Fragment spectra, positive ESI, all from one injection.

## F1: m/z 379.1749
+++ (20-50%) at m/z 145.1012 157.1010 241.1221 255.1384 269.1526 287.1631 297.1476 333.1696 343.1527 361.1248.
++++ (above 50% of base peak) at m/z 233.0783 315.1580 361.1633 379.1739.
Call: Ion formula C20H27O7+; adduct and structure open. This scan alone may not settle the call. RT 5.7 min.

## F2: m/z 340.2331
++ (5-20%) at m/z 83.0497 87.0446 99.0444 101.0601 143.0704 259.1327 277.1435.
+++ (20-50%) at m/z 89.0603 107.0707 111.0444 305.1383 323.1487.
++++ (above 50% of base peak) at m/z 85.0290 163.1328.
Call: C15H34NO7+; most likely C15H30O7 as [M+NH4]+. No structure assigned. Confidence 0.72. RT 5.7 min.
Annotated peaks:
m/z 163.1328 C8H19O3+
m/z 143.0704 C7H11O3+
m/z 111.0444 C6H7O2+
m/z 107.0707 C4H11O3+
m/z 101.0601 C5H9O2+
m/z 99.0444 C5H7O2+
m/z 89.0603 C4H9O2+
m/z 87.0446 C4H7O2+
m/z 85.0290 C4H5O2+
m/z 83.0497 C5H7O+

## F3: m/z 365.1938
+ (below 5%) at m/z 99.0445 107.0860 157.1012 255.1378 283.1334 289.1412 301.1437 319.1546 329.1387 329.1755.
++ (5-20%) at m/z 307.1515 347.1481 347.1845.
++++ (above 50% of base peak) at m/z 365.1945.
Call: C18H30NaO6+; most likely C18H30O6 as [M+Na]+. No structure assigned. This scan alone may not settle the call. Confidence 0.92. RT 5.7 min.
Annotated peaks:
m/z 365.1945 precursor
m/z 347.1845 C18H28NaO5+
m/z 307.1515 C15H24NaO5+
m/z 289.1412 C15H22NaO4+
m/z 255.1378 C17H19O2+
m/z 157.1012 C12H13+
m/z 107.0860 C8H11+
m/z 99.0445 C5H7O2+

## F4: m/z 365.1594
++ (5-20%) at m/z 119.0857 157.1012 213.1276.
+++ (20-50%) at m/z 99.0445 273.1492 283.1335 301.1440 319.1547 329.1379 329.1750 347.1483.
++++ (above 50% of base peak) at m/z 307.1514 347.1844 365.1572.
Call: C19H25O7+; most likely C19H24O7 as [M+H]+. No structure assigned. Confidence 0.86. RT 5.7 min.
Annotated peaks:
m/z 365.1572 precursor
m/z 319.1547 C18H23O5+
m/z 301.1440 C18H21O4+
m/z 283.1335 C18H19O3+
m/z 273.1492 C17H21O3+
m/z 213.1276 C15H17O+
m/z 157.1012 C12H13+
m/z 119.0857 C9H11+
m/z 99.0445 C5H7O2+

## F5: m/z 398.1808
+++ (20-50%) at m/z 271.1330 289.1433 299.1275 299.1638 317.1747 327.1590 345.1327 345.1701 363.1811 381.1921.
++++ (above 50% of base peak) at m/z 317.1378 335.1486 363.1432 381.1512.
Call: C19H28NO8+; most likely C19H24O8 as [M+NH4]+. No structure assigned. RT 5.7 min.

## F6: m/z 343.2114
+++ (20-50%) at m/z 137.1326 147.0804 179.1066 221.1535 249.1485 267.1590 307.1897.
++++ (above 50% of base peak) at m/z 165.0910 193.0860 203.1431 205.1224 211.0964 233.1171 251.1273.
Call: Ion formula probably C18H31O6+. Confidence 0.81. RT 5.7 min.
Annotated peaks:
m/z 267.1590 C15H23O4+
m/z 249.1485 C15H21O3+
m/z 221.1535 C14H21O2+
m/z 211.0964 C11H15O4+
m/z 179.1066 C11H15O2+
m/z 165.0910 C10H13O2+
m/z 147.0804 C10H11O+
m/z 137.1326 C10H17+

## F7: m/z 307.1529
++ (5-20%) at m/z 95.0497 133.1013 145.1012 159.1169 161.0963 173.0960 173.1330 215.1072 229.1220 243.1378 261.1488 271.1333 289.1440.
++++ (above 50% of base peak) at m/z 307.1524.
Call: Losses from the precursor: H2O to 289.1440, 2 H2O to 271.1333, CH2O2 to 261.1488, CH2O2 + H2O to 243.1378. Low-mass fragments fit 173.1330 C13H17+, 159.1169 C12H15+, 145.1012 C11H13+, 133.1013 C10H13+, 95.0497 C6H7O+. RT 5.8 min.

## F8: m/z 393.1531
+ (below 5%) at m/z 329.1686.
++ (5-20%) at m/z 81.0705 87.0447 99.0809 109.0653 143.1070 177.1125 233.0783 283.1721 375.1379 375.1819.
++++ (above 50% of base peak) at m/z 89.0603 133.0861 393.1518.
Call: Candidate ion formulas, none certain: C14H26N4O7P+ (81% of fragment height). Low-mass fragments fit 143.1070 C8H15O2+, 133.0861 C6H13O3+, 109.0653 C7H9O+, 99.0809 C6H11O+, 89.0603 C4H9O2+, 87.0447 C4H7O2+, 81.0705 C6H9+. Possible markers: 133.0861 (polyethylene glycol unit), 89.0603 (polyethylene glycol unit). RT 5.8 min.

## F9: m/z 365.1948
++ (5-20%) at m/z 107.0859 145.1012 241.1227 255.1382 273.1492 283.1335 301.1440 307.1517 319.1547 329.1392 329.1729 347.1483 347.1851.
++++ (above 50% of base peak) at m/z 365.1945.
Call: C18H30NaO6+; most likely C18H30O6 as [M+Na]+. No structure assigned. This scan alone may not settle the call. Confidence 0.84. RT 5.8 min.
Annotated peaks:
m/z 365.1945 precursor
m/z 347.1851 C18H28NaO5+
m/z 307.1517 C15H24NaO5+
m/z 273.1492 C17H21O3+
m/z 255.1382 C17H19O2+
m/z 241.1227 C16H17O2+
m/z 145.1012 C11H13+
m/z 107.0859 C8H11+

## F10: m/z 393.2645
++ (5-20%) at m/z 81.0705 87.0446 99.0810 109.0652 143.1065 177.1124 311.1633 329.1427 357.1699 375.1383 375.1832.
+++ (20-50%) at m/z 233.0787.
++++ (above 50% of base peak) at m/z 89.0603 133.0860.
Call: Ion formula probably C23H37O5+. Confidence 0.70. RT 5.8 min.
Annotated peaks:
m/z 143.1065 C8H15O2+
m/z 109.0652 C7H9O+
m/z 99.0810 C6H11O+
m/z 87.0446 C4H7O2+
m/z 81.0705 C6H9+

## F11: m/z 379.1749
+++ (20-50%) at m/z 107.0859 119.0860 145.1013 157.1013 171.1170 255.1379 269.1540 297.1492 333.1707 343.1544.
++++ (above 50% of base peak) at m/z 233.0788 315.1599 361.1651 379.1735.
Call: C20H27O7+; most likely C20H26O7 as [M+H]+. No structure assigned. Confidence 0.93. RT 5.8 min.
Annotated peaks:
m/z 379.1735 precursor
m/z 361.1651 C20H25O6+
m/z 343.1544 C20H23O5+
m/z 333.1707 C19H25O5+
m/z 315.1599 C19H23O4+
m/z 297.1492 C19H21O3+
m/z 269.1540 C18H21O2+
m/z 255.1379 C17H19O2+
m/z 171.1170 C13H15+
m/z 157.1013 C12H13+
m/z 145.1013 C11H13+
m/z 119.0860 C9H11+
m/z 107.0859 C8H11+

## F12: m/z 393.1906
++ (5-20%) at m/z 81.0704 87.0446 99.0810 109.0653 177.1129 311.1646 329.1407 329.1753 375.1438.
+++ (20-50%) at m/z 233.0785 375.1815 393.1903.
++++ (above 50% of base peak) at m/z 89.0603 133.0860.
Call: C21H29O7+; most likely C21H28O7 as [M+H]+. No structure assigned. Confidence 0.81. RT 5.8 min.
Annotated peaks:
m/z 393.1903 precursor
m/z 375.1815 C21H27O6+
m/z 329.1753 C20H25O4+
m/z 311.1646 C20H23O3+
m/z 177.1129 C8H17O4+
m/z 133.0860 C6H13O3+
m/z 109.0653 C7H9O+
m/z 99.0810 C6H11O+
m/z 89.0603 C4H9O2+
m/z 87.0446 C4H7O2+
m/z 81.0704 C6H9+

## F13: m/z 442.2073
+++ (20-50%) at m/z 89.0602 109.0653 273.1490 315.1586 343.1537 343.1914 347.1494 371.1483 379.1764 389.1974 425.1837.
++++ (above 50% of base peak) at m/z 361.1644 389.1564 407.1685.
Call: C21H32NO9+; most likely C21H28O9 as [M+NH4]+. No structure assigned. Confidence 0.96. RT 5.9 min.
Annotated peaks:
m/z 379.1764 C20H27O7+
m/z 361.1644 C20H25O6+
m/z 347.1494 C19H23O6+
m/z 273.1490 C17H21O3+
m/z 109.0653 C7H9O+
m/z 89.0602 C4H9O2+

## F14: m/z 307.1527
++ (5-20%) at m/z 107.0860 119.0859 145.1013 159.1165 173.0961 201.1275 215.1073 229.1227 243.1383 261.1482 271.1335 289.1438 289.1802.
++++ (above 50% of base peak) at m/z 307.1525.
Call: Losses from the precursor: H2O to 289.1438, 2 H2O to 271.1335, CH2O2 to 261.1482, CH2O2 + H2O to 243.1383. Low-mass fragments fit 145.1013 C11H13+, 119.0859 C9H11+, 107.0860 C8H11+. RT 5.9 min.

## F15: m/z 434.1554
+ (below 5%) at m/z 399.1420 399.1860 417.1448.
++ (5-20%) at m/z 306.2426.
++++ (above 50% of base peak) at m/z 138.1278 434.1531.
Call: Candidate ion formulas, none certain: C20H24N3O8+ (69% of fragment height). Low-mass fragments fit 138.1278 C9H16N+. RT 5.9 min.

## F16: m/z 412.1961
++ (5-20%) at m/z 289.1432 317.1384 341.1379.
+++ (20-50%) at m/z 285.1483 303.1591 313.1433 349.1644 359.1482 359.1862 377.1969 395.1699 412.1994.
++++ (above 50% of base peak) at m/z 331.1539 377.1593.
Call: C20H30NO8+; most likely C20H26O8 as [M+NH4]+. No structure assigned. Confidence 0.97. RT 5.9 min.
Annotated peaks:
m/z 412.1994 precursor
m/z 395.1699 C20H27O8+
m/z 349.1644 C19H25O6+
m/z 331.1539 C19H23O5+
m/z 317.1384 C18H21O5+
m/z 303.1591 C18H23O4+

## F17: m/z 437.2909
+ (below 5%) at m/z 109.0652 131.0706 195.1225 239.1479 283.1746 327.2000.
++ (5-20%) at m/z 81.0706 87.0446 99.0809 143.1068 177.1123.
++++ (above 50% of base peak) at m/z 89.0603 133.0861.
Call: Candidate ion formulas, none certain: C25H41O6+ (81% of fragment height). Low-mass fragments fit 143.1068 C8H15O2+, 133.0861 C6H13O3+, 99.0809 C6H11O+, 89.0603 C4H9O2+, 87.0446 C4H7O2+, 81.0706 C6H9+. Possible markers: 133.0861 (polyethylene glycol unit), 89.0603 (polyethylene glycol unit). RT 6.0 min.

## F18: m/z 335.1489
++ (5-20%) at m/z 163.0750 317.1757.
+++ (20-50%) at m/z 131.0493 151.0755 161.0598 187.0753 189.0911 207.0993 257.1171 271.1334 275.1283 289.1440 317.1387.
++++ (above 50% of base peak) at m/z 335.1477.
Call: Losses from the precursor: H2O to 317.1387, CH2O2 to 289.1440, C2H4O2 to 275.1283, CH2O2 + H2O to 271.1334. RT 6.0 min.

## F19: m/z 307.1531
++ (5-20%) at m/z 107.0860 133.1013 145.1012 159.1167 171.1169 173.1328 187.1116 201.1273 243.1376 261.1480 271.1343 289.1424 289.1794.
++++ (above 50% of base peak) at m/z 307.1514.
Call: Losses from the precursor: CH2O2 to 261.1480, CH2O2 + H2O to 243.1376, C6H10O5 to 145.1012. Low-mass fragments fit 173.1328 C13H17+, 171.1169 C13H15+, 145.1012 C11H13+, 133.1013 C10H13+, 107.0860 C8H11+. RT 6.0 min.

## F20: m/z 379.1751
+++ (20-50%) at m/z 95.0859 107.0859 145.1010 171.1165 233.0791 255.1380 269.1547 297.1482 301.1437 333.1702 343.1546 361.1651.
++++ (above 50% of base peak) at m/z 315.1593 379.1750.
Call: C20H27O7+; most likely C20H26O7 as [M+H]+. No structure assigned. Confidence 0.90. RT 6.0 min.
Annotated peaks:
m/z 379.1750 precursor
m/z 361.1651 C20H25O6+
m/z 343.1546 C20H23O5+
m/z 333.1702 C19H25O5+
m/z 315.1593 C19H23O4+
m/z 301.1437 C18H21O4+
m/z 269.1547 C18H21O2+
m/z 255.1380 C17H19O2+
m/z 171.1165 C13H15+
m/z 145.1010 C11H13+
m/z 107.0859 C8H11+
m/z 95.0859 C7H11+

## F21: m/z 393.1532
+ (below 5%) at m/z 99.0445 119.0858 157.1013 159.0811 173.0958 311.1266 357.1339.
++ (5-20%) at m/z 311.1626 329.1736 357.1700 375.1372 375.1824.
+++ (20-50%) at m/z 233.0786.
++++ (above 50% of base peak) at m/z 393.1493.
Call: Losses from the precursor: 2 H2O to 357.1339. Low-mass fragments fit 157.1013 C12H13+, 119.0858 C9H11+, 99.0445 C5H7O2+. RT 6.0 min.

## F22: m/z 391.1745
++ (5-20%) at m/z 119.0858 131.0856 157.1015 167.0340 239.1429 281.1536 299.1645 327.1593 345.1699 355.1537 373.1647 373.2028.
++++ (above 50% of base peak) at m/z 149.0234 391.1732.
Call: Losses from the precursor: H2O to 373.1647, 2 H2O to 355.1537, CH2O2 to 345.1699, CH2O2 + H2O to 327.1593. Low-mass fragments fit 157.1015 C12H13+, 131.0856 C10H11+, 119.0858 C9H11+. RT 6.1 min.

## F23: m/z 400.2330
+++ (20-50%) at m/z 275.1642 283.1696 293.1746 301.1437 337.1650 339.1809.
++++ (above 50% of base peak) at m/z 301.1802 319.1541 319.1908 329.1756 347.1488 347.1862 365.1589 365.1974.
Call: C20H34NO7+; most likely C20H30O7 as [M+NH4]+. No structure assigned. Confidence 0.90. RT 6.1 min.
Annotated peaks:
m/z 365.1974 C20H29O6+
m/z 347.1862 C20H27O5+
m/z 339.1809 C18H27O6+
m/z 337.1650 C18H25O6+
m/z 329.1756 C20H25O4+
m/z 319.1908 C19H27O4+
m/z 319.1541 C18H23O5+
m/z 301.1802 C19H25O3+
m/z 301.1437 C18H21O4+
m/z 283.1696 C19H23O2+
m/z 275.1642 C17H23O3+

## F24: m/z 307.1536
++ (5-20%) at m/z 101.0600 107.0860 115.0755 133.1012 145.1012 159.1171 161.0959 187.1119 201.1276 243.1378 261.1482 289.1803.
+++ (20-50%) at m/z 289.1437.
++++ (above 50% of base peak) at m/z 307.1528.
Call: Losses from the precursor: H2O to 289.1437, CH2O2 to 261.1482, CH2O2 + H2O to 243.1378, C6H10O5 to 145.1012. Low-mass fragments fit 159.1171 C12H15+, 145.1012 C11H13+, 133.1012 C10H13+, 115.0755 C6H11O2+, 107.0860 C8H11+, 101.0600 C5H9O2+. RT 6.1 min.

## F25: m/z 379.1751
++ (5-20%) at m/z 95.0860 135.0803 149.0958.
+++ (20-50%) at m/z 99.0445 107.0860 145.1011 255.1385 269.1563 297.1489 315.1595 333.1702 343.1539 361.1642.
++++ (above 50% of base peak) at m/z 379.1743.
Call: C20H27O7+; most likely C20H26O7 as [M+H]+. No structure assigned. Confidence 0.92. RT 6.1 min.
Annotated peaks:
m/z 379.1743 precursor
m/z 343.1539 C20H23O5+
m/z 333.1702 C19H25O5+
m/z 315.1595 C19H23O4+
m/z 297.1489 C19H21O3+
m/z 255.1385 C17H19O2+
m/z 149.0958 C10H13O+
m/z 145.1011 C11H13+
m/z 135.0803 C9H11O+
m/z 107.0860 C8H11+
m/z 99.0445 C5H7O2+
m/z 95.0860 C7H11+

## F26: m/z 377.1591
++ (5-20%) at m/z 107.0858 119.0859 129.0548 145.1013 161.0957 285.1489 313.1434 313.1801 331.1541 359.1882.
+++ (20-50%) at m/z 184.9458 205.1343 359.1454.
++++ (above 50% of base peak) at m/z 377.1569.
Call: Losses from the precursor: CH2O2 to 331.1541, CH2O2 + H2O to 313.1434. Low-mass fragments fit 145.1013 C11H13+, 129.0548 C6H9O3+, 119.0859 C9H11+, 107.0858 C8H11+. RT 6.1 min.

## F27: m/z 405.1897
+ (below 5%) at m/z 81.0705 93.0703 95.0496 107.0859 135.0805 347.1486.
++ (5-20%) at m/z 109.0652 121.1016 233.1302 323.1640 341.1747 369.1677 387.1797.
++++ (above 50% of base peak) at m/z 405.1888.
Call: Losses from the precursor: H2O to 387.1797, CH2O2 + H2O to 341.1747. Low-mass fragments fit 135.0805 C9H11O+, 121.1016 C9H13+, 109.0652 C7H9O+, 107.0859 C8H11+, 95.0496 C6H7O+, 93.0703 C7H9+, 81.0705 C6H9+. RT 6.1 min.

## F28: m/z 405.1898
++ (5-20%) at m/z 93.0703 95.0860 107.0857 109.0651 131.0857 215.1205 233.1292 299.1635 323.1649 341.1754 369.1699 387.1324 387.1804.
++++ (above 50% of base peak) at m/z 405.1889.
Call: Candidate ion formulas, none certain: C17H30ClN4O5+ (91% of fragment height). Losses from the precursor: H2O to 387.1804, 2 H2O to 369.1699, CH2O2 + H2O to 341.1754. Low-mass fragments fit 131.0857 C10H11+, 109.0651 C7H9O+, 107.0857 C8H11+, 95.0860 C7H11+, 93.0703 C7H9+. RT 6.2 min.

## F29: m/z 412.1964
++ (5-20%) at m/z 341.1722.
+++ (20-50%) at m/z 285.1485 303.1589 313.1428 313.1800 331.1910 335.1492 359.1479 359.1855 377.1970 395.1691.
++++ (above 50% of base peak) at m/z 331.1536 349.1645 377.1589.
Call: C20H30NO8+; most likely C20H26O8 as [M+NH4]+. No structure assigned. RT 6.3 min.

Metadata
Source given for the study: environmental samples
MS platform: Q Exactive
Preparation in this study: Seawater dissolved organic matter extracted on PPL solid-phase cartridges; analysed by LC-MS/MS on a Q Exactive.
Setting: coastal survey (SMART)
Extract: PPL solid phase extraction
Material: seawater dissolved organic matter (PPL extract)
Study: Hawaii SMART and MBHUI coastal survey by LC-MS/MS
